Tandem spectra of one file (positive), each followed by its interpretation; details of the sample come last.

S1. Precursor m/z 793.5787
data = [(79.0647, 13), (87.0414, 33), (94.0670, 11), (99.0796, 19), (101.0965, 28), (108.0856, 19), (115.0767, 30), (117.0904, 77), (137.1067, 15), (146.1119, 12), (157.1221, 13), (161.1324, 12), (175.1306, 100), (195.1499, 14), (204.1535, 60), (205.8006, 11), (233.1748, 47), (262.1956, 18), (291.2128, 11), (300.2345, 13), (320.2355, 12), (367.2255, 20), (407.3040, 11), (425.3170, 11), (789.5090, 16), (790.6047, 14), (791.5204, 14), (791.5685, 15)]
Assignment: Low-mass fragments fit 161.1324 C12H17+, 157.1221 C9H17O2+, 137.1067 C8H13N2+, 101.0965 C6H13O+. No formula scored well. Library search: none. tR 8.8 min.

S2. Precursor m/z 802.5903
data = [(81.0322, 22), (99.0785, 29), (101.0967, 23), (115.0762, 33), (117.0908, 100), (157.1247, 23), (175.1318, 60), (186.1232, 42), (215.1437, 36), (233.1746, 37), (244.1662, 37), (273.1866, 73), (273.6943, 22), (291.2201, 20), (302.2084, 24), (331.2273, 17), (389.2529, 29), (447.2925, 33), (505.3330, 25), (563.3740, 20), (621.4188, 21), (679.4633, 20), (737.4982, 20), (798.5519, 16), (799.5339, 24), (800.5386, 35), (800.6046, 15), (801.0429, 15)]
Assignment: Low-mass fragments fit 117.0908 C6H13O2+, 101.0967 C6H13O+. No formula scored well. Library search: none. tR 8.8 min.

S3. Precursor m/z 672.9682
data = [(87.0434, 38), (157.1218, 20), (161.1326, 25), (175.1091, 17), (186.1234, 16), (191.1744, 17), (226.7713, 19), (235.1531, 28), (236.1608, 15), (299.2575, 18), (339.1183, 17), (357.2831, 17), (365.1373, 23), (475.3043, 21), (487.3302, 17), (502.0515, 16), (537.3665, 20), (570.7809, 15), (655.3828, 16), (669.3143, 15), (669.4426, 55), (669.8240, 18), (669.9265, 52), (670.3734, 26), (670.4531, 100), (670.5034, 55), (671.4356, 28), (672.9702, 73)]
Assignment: Low-mass fragments fit 161.1326 C12H17+, 87.0434 C4H7O2+. No formula scored well. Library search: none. tR 8.8 min.

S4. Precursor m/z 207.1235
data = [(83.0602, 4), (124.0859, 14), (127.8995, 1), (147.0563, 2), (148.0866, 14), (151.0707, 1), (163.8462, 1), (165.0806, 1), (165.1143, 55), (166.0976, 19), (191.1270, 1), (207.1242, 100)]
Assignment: The ion is C10H15N4O+. tR 8.8 min.

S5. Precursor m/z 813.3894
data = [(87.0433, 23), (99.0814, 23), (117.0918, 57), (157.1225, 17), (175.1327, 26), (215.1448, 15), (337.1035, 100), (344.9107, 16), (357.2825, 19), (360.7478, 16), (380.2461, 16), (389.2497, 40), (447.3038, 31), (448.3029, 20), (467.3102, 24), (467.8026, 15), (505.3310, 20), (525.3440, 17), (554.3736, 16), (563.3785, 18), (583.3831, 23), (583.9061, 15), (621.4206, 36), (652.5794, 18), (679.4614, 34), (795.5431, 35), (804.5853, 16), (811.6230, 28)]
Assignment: Low-mass fragments fit 157.1225 C9H17O2+, 87.0433 C4H7O2+. No formula scored well. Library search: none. tR 8.9 min.

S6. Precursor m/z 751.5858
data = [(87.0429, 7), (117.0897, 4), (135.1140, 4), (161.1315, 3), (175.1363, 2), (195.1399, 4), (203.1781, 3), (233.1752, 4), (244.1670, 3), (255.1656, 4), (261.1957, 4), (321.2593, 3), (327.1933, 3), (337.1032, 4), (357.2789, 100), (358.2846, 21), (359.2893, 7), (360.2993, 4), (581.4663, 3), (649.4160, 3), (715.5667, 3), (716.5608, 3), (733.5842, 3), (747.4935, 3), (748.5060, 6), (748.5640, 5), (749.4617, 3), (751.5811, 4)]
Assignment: Ion C48H79O6+, likely [M+H]+ of C48H78O6; structure open. Class: Steroids and steroid derivatives. tR 8.9 min.
Peak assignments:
- 357.2789 C24H37O2+
- 751.5811 C48H79O6+ (precursor)
Ranked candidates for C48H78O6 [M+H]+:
- CC(CCC(=O)O)C1CCC2C3CCC4CC(OC(=O)CCC(C)C5CCC6C7C(O)CC8CC(O)CCC8(C)C7CCC56C)CCC4(C)C3CCC12C: 19%
- CC(CCC(=O)OC1CCC2(C)C(CCC3C2CC(O)C2(C)C(C(C)CCC(=O)O)CCC32)C1)C1CCC2C3CCC4CC(O)CCC4(C)C3CCC12C: 3%
- something else: 78%

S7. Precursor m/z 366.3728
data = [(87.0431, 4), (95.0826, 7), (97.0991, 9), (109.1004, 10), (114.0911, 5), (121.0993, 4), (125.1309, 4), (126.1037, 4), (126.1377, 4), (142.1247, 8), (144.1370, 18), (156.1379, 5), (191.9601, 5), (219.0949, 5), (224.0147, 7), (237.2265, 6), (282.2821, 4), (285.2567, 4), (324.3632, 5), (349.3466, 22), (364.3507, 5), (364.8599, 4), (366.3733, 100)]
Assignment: Ion formula probably C24H48NO+. tR 8.9 min.

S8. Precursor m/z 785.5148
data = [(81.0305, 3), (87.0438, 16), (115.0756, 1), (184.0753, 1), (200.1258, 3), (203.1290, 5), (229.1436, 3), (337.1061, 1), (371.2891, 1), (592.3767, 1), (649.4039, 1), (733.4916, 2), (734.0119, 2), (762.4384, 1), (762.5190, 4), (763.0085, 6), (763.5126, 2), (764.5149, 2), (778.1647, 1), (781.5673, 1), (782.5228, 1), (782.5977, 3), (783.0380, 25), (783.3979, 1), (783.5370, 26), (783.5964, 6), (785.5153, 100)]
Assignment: Low-mass fragments fit 115.0756 C6H11O2+, 87.0438 C4H7O2+. No formula scored well. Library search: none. tR 8.9 min.

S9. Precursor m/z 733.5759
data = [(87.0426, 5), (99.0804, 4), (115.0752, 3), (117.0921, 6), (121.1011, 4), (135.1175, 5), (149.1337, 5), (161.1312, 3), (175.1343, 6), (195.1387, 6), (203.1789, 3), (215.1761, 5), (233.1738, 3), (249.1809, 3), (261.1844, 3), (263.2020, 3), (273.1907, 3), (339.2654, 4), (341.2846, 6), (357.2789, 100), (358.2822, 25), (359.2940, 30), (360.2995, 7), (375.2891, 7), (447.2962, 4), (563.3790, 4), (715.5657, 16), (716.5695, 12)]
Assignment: Ion C48H77O5+, likely [M+H]+ of C48H76O5; structure open. Class: Steroids and steroid derivatives. This scan alone may not settle the call. tR 8.9 min.
Peak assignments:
- 99.0804 C6H11O+
- 135.1175 C10H15+
- 195.1387 C12H19O2+
- 341.2846 C24H37O+
- 357.2789 C24H37O2+
- 359.2940 C24H39O2+
- 375.2891 C24H39O3+
- 715.5657 C48H75O4+ (loss of H2O)
Ranked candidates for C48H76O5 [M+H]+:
- CCC=CCC=CCC=CCC=CCC=CCCCCCCCC(=O)OC1CCC2(C)C(CCC3C2CC(O)C2(C)C(C(C)CCC(=O)O)CCC32)C1: 11%
- something else: 89%

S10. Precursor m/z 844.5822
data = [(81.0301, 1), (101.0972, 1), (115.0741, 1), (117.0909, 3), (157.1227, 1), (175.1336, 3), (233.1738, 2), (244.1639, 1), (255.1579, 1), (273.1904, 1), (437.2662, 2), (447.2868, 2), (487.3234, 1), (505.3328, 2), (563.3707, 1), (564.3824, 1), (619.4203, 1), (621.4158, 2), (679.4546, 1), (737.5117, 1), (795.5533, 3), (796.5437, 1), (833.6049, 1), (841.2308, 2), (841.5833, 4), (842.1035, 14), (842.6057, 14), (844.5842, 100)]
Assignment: Low-mass fragments fit 157.1227 C9H17O2+, 117.0909 C6H13O2+. No formula scored well. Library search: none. tR 8.9 min.

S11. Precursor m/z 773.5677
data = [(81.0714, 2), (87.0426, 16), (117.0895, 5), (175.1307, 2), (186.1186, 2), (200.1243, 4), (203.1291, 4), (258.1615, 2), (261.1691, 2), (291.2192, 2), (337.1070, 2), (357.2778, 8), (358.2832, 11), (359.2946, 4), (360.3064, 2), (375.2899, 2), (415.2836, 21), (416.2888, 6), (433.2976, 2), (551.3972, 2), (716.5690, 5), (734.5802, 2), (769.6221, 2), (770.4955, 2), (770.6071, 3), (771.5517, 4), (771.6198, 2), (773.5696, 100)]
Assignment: Ion formula probably C48H78NaO6+. This ion alone may not settle the call. tR 8.9 min.

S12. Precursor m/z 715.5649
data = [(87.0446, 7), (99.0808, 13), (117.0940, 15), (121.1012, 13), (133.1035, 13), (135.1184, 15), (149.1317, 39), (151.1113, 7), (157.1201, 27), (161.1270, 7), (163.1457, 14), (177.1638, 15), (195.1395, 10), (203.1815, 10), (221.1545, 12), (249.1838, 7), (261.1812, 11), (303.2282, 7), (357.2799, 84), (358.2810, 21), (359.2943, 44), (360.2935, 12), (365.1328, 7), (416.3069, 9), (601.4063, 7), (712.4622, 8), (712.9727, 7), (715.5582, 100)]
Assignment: Low-mass fragments fit 149.1317 C11H17+, 121.1012 C9H13+, 99.0808 C6H11O+, 87.0446 C4H7O2+. No formula scored well. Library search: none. tR 8.9 min.

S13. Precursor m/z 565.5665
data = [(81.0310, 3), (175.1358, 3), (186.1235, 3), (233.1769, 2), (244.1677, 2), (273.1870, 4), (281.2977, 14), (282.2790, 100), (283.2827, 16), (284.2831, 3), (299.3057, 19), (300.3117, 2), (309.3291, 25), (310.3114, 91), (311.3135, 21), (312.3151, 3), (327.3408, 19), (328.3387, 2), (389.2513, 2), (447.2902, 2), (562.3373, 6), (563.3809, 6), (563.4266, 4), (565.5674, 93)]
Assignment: Likely N-[2-(hexadecanoylamino)ethyl]octadecanamide, CCCCCCCCCCCCCCCCCC(=O)NCCNC(=O)CCCCCCCCCCCCCCC or a close isomer (C36H72N2O2, [M+H]+). Class: Fatty Acyls. This scan alone may not settle the call. tR 9.0 min.
Peak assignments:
- 282.2790 C18H36NO+
- 299.3057 C18H39N2O+
- 310.3114 C20H40NO+
- 565.5674 C36H73N2O2+ (precursor)
Ranked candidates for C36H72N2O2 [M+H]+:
- N-[2-(hexadecanoylamino)ethyl]octadecanamide, CCCCCCCCCCCCCCCCCC(=O)NCCNC(=O)CCCCCCCCCCCCCCC: 74%
- something else: 26%

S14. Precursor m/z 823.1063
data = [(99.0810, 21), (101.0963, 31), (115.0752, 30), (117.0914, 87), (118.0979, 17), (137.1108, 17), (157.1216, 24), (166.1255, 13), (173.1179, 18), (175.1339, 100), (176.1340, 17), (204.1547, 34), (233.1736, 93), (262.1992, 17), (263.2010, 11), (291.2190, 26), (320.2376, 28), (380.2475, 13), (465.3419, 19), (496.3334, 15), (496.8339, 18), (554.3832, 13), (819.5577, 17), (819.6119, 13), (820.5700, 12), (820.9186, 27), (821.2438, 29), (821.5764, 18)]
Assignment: Low-mass fragments fit 173.1179 C9H17O3+, 118.0979 C4H12N3O+, 117.0914 C6H13O2+, 115.0752 C6H11O2+, 101.0963 C6H13O+, 99.0810 C6H11O+. No formula scored well. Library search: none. tR 9.0 min.

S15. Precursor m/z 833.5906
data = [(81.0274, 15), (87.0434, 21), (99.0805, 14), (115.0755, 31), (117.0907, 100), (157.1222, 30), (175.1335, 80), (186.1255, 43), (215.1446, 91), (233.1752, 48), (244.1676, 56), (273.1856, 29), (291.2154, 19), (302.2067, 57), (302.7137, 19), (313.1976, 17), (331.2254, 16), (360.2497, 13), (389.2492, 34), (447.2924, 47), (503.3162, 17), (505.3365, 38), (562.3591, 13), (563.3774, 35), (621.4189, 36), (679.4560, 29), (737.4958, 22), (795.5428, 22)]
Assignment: Low-mass fragments fit 157.1222 C9H17O2+, 115.0755 C6H11O2+, 99.0805 C6H11O+, 87.0434 C4H7O2+. No formula scored well. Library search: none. tR 9.0 min.

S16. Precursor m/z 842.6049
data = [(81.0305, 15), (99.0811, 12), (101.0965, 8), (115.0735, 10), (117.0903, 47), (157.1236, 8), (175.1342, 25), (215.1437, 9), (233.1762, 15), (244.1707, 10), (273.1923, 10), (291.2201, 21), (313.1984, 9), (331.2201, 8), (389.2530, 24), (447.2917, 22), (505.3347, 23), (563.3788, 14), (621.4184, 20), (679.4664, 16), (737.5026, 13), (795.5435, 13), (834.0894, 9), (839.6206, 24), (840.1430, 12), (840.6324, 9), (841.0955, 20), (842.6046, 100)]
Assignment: Low-mass fragments fit 101.0965 C6H13O+, 99.0811 C6H11O+. No formula scored well. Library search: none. tR 9.0 min.

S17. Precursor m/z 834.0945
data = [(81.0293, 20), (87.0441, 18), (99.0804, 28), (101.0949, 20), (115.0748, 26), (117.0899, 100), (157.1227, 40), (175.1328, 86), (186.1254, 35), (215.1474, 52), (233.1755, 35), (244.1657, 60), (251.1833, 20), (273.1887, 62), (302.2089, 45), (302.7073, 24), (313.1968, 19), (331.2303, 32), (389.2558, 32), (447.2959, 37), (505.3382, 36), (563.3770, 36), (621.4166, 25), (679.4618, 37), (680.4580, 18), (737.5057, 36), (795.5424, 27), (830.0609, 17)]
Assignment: Low-mass fragments fit 157.1227 C9H17O2+, 99.0804 C6H11O+, 87.0441 C4H7O2+. No formula scored well. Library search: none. tR 9.0 min.

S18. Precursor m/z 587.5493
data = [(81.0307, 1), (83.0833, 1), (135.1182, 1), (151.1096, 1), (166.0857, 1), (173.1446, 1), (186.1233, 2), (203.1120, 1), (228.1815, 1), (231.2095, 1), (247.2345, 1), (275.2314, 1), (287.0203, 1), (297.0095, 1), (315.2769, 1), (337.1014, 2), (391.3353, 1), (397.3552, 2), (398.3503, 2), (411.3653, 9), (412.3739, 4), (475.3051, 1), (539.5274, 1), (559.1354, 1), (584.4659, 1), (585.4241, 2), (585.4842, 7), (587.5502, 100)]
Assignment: Ion formula probably C36H72N2NaO2+. This ion alone may not settle the call. tR 9.0 min.

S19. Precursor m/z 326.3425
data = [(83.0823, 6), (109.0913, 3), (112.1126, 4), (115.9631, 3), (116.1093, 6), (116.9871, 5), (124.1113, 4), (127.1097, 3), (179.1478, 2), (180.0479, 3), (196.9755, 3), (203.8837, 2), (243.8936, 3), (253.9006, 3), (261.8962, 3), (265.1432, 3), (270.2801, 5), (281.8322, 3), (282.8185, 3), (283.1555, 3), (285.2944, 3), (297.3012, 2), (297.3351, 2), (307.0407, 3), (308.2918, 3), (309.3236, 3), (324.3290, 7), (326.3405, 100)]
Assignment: Ion formula probably C21H44NO+. This scan alone may not settle the call. tR 9.0 min.

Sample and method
Sample origin: Homo sapiens
Instrument: maXis
Sample: material: feces
Title: Danone fermentation study
